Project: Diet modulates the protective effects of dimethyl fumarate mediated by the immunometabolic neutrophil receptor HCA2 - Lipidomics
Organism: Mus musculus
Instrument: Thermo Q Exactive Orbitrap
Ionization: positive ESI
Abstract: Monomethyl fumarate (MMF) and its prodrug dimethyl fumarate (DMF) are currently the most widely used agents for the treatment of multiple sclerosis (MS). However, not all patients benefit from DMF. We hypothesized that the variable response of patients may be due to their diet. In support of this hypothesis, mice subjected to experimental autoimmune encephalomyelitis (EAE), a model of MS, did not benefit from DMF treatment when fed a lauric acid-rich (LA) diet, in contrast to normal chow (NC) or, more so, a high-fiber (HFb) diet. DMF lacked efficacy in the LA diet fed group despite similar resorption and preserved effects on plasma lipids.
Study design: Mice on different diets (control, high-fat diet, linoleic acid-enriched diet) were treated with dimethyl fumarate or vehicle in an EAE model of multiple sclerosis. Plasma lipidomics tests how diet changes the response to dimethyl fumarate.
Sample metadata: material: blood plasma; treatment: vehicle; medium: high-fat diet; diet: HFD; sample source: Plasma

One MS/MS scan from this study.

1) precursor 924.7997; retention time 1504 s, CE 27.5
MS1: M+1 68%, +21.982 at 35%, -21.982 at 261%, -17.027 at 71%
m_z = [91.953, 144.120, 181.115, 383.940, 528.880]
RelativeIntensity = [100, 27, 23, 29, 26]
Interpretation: Tentative composition C59H106NO6+. Much of the strong signal is not assigned to this ion.
